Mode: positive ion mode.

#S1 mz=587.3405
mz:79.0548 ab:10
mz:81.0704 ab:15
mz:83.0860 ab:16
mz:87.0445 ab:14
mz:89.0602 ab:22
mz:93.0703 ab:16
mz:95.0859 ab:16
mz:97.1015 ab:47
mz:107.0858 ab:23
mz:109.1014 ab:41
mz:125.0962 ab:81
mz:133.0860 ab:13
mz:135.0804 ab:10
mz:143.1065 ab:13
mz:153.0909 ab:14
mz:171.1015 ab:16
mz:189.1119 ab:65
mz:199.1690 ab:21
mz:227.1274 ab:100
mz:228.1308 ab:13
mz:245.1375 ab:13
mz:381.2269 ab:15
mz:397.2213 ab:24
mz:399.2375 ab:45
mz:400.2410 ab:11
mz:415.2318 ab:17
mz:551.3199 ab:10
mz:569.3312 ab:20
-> Best ion formula, uncertain: C30H51O11+. Observed at 5.1 min.
Peaks:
- 79.0548: C6H7+
- 81.0704: C6H9+
- 83.0860: C6H11+
- 87.0445: C4H7O2+
- 89.0602: C4H9O2+
- 93.0703: C7H9+
- 95.0859: C7H11+
- 97.1015: C7H13+
- 107.0858: C8H11+
- 109.1014: C8H13+
- 133.0860: C6H13O3+
- 143.1065: C8H15O2+
- 153.0909: C9H13O2+
- 171.1015: C9H15O3+
- 189.1119: C9H17O4+
- 199.1690: C12H23O2+
- 227.1274: C12H19O4+
- 245.1375: C12H21O5+
- 381.2269: C21H33O6+
- 397.2213: C21H33O7+
- 399.2375: C21H35O7+
- 415.2318: C21H35O8+
- 551.3199: C30H47O9+ loss of 2 H2O
- 569.3312: C30H49O10+ loss of H2O

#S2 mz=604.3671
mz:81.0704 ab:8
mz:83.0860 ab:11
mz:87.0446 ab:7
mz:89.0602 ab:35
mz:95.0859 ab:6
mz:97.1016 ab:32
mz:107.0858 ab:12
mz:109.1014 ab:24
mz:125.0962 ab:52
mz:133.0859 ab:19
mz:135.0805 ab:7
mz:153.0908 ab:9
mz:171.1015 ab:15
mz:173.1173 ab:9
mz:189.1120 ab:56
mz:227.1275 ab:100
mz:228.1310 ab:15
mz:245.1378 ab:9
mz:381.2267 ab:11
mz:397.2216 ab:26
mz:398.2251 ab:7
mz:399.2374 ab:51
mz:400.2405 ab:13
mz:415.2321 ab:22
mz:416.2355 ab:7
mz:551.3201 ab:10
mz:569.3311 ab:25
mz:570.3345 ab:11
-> Best ion formula, uncertain: C30H54NO11+. Observed at 5.1 min.
Peaks:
- 81.0704: C6H9+
- 83.0860: C6H11+
- 87.0446: C4H7O2+
- 89.0602: C4H9O2+
- 95.0859: C7H11+
- 97.1016: C7H13+
- 107.0858: C8H11+
- 109.1014: C8H13+
- 133.0859: C6H13O3+
- 153.0908: C9H13O2+
- 171.1015: C9H15O3+
- 173.1173: C9H17O3+
- 189.1120: C9H17O4+
- 227.1275: C12H19O4+
- 245.1378: C12H21O5+
- 381.2267: C21H33O6+
- 397.2216: C21H33O7+
- 399.2374: C21H35O7+
- 415.2321: C21H35O8+
- 551.3201: C30H47O9+ loss of 2 H2O + NH3
- 569.3311: C30H49O10+ loss of H2O + NH3

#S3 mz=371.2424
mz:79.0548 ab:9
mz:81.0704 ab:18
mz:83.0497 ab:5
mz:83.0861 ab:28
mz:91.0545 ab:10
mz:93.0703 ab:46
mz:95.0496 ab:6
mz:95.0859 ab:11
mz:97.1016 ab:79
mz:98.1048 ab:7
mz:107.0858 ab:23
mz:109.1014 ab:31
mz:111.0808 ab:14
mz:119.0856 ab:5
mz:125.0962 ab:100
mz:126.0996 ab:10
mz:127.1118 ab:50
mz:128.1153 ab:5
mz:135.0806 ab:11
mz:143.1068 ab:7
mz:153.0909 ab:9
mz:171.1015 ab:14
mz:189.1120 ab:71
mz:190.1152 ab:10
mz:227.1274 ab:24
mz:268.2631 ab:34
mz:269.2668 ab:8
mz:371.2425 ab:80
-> C20H35O6+; most likely C20H34O6 as [M+H]+. No structure assigned. Observed at 5.1 min.
Peaks:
- 79.0548: C6H7+
- 81.0704: C6H9+
- 83.0497: C5H7O+
- 83.0861: C6H11+
- 91.0545: C7H7+
- 93.0703: C7H9+
- 95.0496: C6H7O+
- 95.0859: C7H11+
- 97.1016: C7H13+
- 107.0858: C8H11+
- 109.1014: C8H13+
- 111.0808: C7H11O+
- 119.0856: C9H11+
- 127.1118: C8H15O+
- 143.1068: C8H15O2+
- 153.0909: C9H13O2+
- 171.1015: C9H15O3+
- 189.1120: C9H17O4+
- 227.1274: C12H19O4+
- 371.2425: C20H35O6+ precursor

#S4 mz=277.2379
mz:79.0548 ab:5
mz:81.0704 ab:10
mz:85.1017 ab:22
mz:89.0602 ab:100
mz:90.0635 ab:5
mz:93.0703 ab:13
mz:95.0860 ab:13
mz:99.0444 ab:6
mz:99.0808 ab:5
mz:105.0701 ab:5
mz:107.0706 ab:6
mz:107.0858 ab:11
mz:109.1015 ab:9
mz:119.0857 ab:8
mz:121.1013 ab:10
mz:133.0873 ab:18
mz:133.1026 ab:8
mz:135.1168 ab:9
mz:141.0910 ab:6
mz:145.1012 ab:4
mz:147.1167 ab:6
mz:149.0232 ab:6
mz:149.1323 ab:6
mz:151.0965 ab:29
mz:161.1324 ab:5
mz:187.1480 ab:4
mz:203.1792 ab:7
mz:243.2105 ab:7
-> Tentatively 2-[2-(2-nonoxyethoxy)ethoxy]ethanol, CCCCCCCCCOCCOCCOCCO (C15H32O4, [M+H]+). Observed at 5.1 min.
Peaks:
- 79.0548: C6H7+
- 81.0704: C6H9+
- 85.1017: C6H13+
- 93.0703: C7H9+
- 95.0860: C7H11+
- 99.0444: C5H7O2+
- 99.0808: C6H11O+
- 105.0701: C8H9+
- 107.0706: C4H11O3+
- 107.0858: C8H11+
- 109.1015: C8H13+
- 119.0857: C9H11+
- 121.1013: C9H13+
- 135.1168: C10H15+
- 141.0910: C8H13O2+
- 147.1167: C11H15+
- 149.1323: C11H17+
- 151.0965: C6H15O4+
- 161.1324: C12H17+
Structure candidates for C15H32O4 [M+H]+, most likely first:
- 2-[2-(2-nonoxyethoxy)ethoxy]ethanol, CCCCCCCCCOCCOCCOCCO, p=0.63
- not listed, p=0.37

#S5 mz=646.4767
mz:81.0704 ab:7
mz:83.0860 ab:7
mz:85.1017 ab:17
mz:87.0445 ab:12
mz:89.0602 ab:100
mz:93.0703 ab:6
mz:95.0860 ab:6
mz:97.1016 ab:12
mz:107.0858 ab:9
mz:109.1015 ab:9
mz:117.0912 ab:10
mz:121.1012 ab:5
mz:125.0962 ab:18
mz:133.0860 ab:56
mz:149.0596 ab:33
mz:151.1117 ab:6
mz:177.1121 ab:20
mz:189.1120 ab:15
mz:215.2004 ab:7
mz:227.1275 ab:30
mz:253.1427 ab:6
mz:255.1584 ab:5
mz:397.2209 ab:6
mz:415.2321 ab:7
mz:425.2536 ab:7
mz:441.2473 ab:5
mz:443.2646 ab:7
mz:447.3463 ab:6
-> [M+NH4]+ of C31H64O12; a weak lead is CCCCCCCCCOCCOCCOCCOCCOCCOCCOCCOCCOCCOCCOCCO or something close to it. Observed at 5.1 min.
Peaks:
- 81.0704: C6H9+
- 83.0860: C6H11+
- 85.1017: C6H13+
- 87.0445: C4H7O2+
- 89.0602: C4H9O2+
- 93.0703: C7H9+
- 95.0860: C7H11+
- 97.1016: C7H13+
- 107.0858: C8H11+
- 109.1015: C8H13+
- 117.0912: C6H13O2+
- 121.1012: C9H13+
- 133.0860: C6H13O3+
- 149.0596: C9H9O2+
- 151.1117: C10H15O+
- 177.1121: C8H17O4+
- 189.1120: C9H17O4+
- 215.2004: C13H27O2+
- 227.1275: C12H19O4+
- 253.1427: C14H21O4+
- 255.1584: C14H23O4+
Structure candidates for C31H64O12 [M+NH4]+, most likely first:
- CCCCCCCCCOCCOCCOCCOCCOCCOCCOCCOCCOCCOCCOCCO, p=0.36
- not listed, p=0.64

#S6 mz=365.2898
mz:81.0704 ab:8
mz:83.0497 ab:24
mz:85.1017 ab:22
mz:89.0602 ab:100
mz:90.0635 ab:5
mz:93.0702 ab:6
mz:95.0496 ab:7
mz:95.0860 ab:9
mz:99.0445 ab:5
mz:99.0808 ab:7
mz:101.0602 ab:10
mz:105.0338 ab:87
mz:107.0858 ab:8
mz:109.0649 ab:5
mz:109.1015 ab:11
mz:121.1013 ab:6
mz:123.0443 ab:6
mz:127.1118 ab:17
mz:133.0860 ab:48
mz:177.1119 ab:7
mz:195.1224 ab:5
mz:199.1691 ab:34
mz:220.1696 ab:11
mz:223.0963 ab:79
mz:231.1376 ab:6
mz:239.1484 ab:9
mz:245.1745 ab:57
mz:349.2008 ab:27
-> C19H41O6+; most likely C19H40O6 as [M+H]+. No structure assigned. Likely class: Organooxygen compounds. Observed at 5.1 min.
Peaks:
- 81.0704: C6H9+
- 83.0497: C5H7O+
- 85.1017: C6H13+
- 89.0602: C4H9O2+
- 93.0702: C7H9+
- 95.0496: C6H7O+
- 95.0860: C7H11+
- 99.0445: C5H7O2+
- 99.0808: C6H11O+
- 101.0602: C5H9O2+
- 105.0338: C7H5O+
- 107.0858: C8H11+
- 109.0649: C7H9O+
- 109.1015: C8H13+
- 121.1013: C9H13+
- 123.0443: C7H7O2+
- 127.1118: C8H15O+
- 133.0860: C6H13O3+
- 177.1119: C8H17O4+
- 195.1224: C8H19O5+
- 199.1691: C12H23O2+
- 239.1484: C10H23O6+
Structure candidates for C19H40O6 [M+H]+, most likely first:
- 3,6,9,12,15-Pentaoxatetracosan-1-ol, CCCCCCCCCOCCOCCOCCOCCOCCO, p=0.11
- not listed, p=0.89

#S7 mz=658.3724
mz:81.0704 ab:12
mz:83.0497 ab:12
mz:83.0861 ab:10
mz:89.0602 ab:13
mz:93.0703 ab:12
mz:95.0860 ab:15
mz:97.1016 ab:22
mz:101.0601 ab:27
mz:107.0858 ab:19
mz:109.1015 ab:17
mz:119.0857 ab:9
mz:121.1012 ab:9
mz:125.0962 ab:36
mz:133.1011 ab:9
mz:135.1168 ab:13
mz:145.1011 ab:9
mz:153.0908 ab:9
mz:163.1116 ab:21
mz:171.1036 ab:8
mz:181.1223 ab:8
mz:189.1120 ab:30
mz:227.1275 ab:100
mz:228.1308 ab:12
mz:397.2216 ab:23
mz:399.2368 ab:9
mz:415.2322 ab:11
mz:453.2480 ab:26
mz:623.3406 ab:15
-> Small ions: 163.1116 C11H15O+, 145.1011 C11H13+, 135.1168 C10H15+, 133.1011 C10H13+, 121.1012 C9H13+, 119.0857 C9H11+, 109.1015 C8H13+, 107.0858 C8H11+, 101.0601 C5H9O2+, 97.1016 C7H13+, 95.0860 C7H11+, 93.0703 C7H9+, 89.0602 C4H9O2+, 83.0861 C6H11+, 83.0497 C5H7O+, 81.0704 C6H9+. No confident formula. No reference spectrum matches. Observed at 5.1 min.

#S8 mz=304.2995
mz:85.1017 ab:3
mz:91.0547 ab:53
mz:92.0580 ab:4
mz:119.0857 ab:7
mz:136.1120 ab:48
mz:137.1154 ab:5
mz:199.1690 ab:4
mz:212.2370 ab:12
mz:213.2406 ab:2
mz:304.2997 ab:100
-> C21H38N+; most likely C21H38N as [M]+. No structure assigned. Likely class: Benzene and substituted derivatives. Observed at 5.1 min.
Peaks:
- 85.1017: C6H13+
- 91.0547: C7H7+
- 119.0857: C9H11+
- 136.1120: C9H14N+
- 212.2370: C14H30N+ loss of C7H8
- 304.2997: C21H38N+ precursor
Structure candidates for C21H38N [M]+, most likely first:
- Benzododecinium, CCCCCCCCCCCC[N+](C)(C)Cc1ccccc1, p=0.30
- benzyl-dodecan-2-yl-dimethylazanium, CCCCCCCCCCC(C)[N+](C)(C)Cc1ccccc1, p=0.05
- not listed, p=0.65

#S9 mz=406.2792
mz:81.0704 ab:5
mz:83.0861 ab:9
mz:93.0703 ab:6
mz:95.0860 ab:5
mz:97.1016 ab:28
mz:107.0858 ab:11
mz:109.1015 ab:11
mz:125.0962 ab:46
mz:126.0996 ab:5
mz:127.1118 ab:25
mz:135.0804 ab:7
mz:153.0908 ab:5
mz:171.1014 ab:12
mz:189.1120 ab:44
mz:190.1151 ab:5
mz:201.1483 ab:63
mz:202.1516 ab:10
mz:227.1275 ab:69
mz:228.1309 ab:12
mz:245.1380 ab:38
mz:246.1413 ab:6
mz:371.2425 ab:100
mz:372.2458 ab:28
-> Best ion formula, uncertain: C20H40NO7+. Observed at 5.1 min.
Peaks:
- 81.0704: C6H9+
- 83.0861: C6H11+
- 93.0703: C7H9+
- 95.0860: C7H11+
- 97.1016: C7H13+
- 107.0858: C8H11+
- 109.1015: C8H13+
- 127.1118: C8H15O+
- 153.0908: C9H13O2+
- 171.1014: C9H15O3+
- 189.1120: C9H17O4+
- 201.1483: C11H21O3+
- 245.1380: C12H21O5+
- 371.2425: C20H35O6+ loss of H2O + NH3

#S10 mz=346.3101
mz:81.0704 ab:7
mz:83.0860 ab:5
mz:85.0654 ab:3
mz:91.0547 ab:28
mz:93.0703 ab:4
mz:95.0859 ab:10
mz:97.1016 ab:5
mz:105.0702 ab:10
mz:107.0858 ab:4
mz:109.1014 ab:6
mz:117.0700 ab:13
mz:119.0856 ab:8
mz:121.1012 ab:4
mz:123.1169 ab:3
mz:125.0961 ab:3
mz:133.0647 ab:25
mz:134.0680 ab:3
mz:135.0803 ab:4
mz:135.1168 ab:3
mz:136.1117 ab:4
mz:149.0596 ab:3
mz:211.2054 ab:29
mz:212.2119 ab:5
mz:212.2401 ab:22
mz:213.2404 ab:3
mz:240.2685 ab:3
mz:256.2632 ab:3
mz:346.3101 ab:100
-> Best ion formula, uncertain: C23H40NO+. Observed at 5.1 min.
Peaks:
- 81.0704: C6H9+
- 83.0860: C6H11+
- 85.0654: C5H9O+
- 91.0547: C7H7+
- 93.0703: C7H9+
- 95.0859: C7H11+
- 97.1016: C7H13+
- 105.0702: C8H9+
- 107.0858: C8H11+
- 109.1014: C8H13+
- 117.0700: C9H9+
- 119.0856: C9H11+
- 121.1012: C9H13+
- 123.1169: C9H15+
- 133.0647: C9H9O+
- 135.1168: C10H15+
- 136.1117: C9H14N+
- 211.2054: C14H27O+
- 240.2685: C16H34N+
- 256.2632: C16H34NO+ loss of C7H6
- 346.3101: C23H40NO+ precursor
Structure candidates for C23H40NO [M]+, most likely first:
- CCCCCCCCCCCC(=O)CC[N+](C)(C)Cc1ccccc1 (in silico), p=0.13
- not listed, p=0.87

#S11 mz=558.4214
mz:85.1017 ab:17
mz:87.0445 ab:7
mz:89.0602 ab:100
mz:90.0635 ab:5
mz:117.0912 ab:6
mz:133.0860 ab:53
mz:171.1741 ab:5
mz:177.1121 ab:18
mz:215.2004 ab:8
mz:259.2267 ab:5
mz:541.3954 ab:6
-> Tentatively CCCCCCCCCOCCOCCOCCOCCOCCOCCOCCOCCOCCO (C27H56O10, [M+NH4]+). Likely class: Organooxygen compounds. Observed at 5.1 min.
Peaks:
- 85.1017: C6H13+
- 87.0445: C4H7O2+
- 89.0602: C4H9O2+
- 117.0912: C6H13O2+
- 133.0860: C6H13O3+
- 171.1741: C11H23O+
- 177.1121: C8H17O4+
- 215.2004: C13H27O2+
- 259.2267: C15H31O3+
- 541.3954: C27H57O10+ loss of NH3
Structure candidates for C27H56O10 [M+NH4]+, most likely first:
- CCCCCCCCCOCCOCCOCCOCCOCCOCCOCCOCCOCCO, p=0.69
- not listed, p=0.31

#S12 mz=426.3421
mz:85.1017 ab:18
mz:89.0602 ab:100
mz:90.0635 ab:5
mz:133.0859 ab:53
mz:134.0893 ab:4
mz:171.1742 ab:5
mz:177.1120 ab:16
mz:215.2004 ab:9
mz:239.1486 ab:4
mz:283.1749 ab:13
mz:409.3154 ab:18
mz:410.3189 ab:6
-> Tentatively CCCCCCCCCOCCOCCOCCOCCOCCOCCO (C21H44O7, [M+NH4]+). Likely class: Organooxygen compounds. Observed at 5.1 min.
Peaks:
- 85.1017: C6H13+
- 89.0602: C4H9O2+
- 133.0859: C6H13O3+
- 171.1742: C11H23O+
- 177.1120: C8H17O4+
- 215.2004: C13H27O2+
- 239.1486: C10H23O6+
- 283.1749: C12H27O7+
- 409.3154: C21H45O7+ loss of NH3
Structure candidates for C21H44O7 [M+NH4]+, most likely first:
- CCCCCCCCCOCCOCCOCCOCCOCCOCCO, p=0.66
- not listed, p=0.34

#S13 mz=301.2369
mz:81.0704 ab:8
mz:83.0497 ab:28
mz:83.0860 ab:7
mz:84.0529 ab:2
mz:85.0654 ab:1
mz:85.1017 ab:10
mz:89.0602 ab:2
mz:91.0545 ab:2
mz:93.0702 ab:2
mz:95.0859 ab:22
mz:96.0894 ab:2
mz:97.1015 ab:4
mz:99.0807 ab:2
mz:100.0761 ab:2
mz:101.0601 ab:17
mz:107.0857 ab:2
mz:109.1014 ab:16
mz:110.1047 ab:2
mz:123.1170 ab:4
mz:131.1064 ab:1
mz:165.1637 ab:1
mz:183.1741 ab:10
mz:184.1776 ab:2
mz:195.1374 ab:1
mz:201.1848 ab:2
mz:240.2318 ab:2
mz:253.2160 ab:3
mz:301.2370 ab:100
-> C17H33O4+; most likely C17H32O4 as [M+H]+. No structure assigned. Observed at 5.1 min.
Peaks:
- 81.0704: C6H9+
- 83.0497: C5H7O+
- 83.0860: C6H11+
- 85.0654: C5H9O+
- 85.1017: C6H13+
- 91.0545: C7H7+
- 93.0702: C7H9+
- 95.0859: C7H11+
- 97.1015: C7H13+
- 99.0807: C6H11O+
- 101.0601: C5H9O2+
- 107.0857: C8H11+
- 109.1014: C8H13+
- 123.1170: C9H15+
- 131.1064: C7H15O2+
- 165.1637: C12H21+
- 183.1741: C12H23O+
- 201.1848: C12H25O2+
- 253.2160: C16H29O2+ loss of CH4O2
- 301.2370: C17H33O4+ precursor

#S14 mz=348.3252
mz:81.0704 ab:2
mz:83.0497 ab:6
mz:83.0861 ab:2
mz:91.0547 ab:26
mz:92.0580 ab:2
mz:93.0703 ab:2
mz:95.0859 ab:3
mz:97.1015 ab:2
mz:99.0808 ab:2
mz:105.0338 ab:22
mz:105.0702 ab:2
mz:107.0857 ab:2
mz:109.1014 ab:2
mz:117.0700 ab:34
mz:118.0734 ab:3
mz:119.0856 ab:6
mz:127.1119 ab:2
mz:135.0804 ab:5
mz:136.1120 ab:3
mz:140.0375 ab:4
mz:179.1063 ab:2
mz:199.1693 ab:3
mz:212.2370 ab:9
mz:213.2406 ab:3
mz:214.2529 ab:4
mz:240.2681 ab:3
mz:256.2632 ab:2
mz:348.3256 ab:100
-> The ion is C23H42NO+. Likely class: Benzene and substituted derivatives. This scan alone may not settle the call. Observed at 5.1 min.
Peaks:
- 81.0704: C6H9+
- 83.0497: C5H7O+
- 83.0861: C6H11+
- 91.0547: C7H7+
- 93.0703: C7H9+
- 95.0859: C7H11+
- 97.1015: C7H13+
- 99.0808: C6H11O+
- 105.0338: C7H5O+
- 105.0702: C8H9+
- 107.0857: C8H11+
- 109.1014: C8H13+
- 117.0700: C9H9+
- 119.0856: C9H11+
- 127.1119: C8H15O+
- 136.1120: C9H14N+
- 212.2370: C14H30N+
- 214.2529: C14H32N+
- 240.2681: C16H34N+
- 256.2632: C16H34NO+ loss of C7H8
- 348.3256: C23H42NO+ precursor
Structure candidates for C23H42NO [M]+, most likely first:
- CCCCCCCCCCCC[N+](C)(C)C(C)C(O)c1ccccc1, p=0.21
- not listed, p=0.79

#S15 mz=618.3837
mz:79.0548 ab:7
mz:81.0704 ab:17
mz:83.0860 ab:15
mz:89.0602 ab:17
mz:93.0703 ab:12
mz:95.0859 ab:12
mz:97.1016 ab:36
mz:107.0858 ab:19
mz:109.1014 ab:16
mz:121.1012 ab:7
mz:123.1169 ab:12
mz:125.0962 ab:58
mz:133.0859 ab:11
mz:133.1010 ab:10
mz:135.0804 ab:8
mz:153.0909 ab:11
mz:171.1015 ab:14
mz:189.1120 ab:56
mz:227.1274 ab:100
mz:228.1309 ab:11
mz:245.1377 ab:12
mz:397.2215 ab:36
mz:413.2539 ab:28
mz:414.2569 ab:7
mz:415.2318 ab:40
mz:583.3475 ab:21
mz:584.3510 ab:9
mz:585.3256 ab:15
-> Best ion formula, uncertain: C31H56NO11+. Observed at 5.1 min.
Peaks:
- 79.0548: C6H7+
- 81.0704: C6H9+
- 83.0860: C6H11+
- 89.0602: C4H9O2+
- 93.0703: C7H9+
- 95.0859: C7H11+
- 97.1016: C7H13+
- 107.0858: C8H11+
- 109.1014: C8H13+
- 121.1012: C9H13+
- 123.1169: C9H15+
- 133.0859: C6H13O3+
- 133.1010: C10H13+
- 153.0909: C9H13O2+
- 171.1015: C9H15O3+
- 189.1120: C9H17O4+
- 227.1274: C12H19O4+
- 245.1377: C12H21O5+
- 397.2215: C21H33O7+
- 413.2539: C22H37O7+
- 415.2318: C21H35O8+
- 583.3475: C31H51O10+ loss of H2O + NH3

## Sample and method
Listed for the study as a whole: Homo sapiens, environmental samples
Mass spectrometer: Orbitrap (Q-Exactive)
Preparation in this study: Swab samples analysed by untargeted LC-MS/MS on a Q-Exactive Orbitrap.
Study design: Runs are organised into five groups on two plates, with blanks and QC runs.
Material: swab
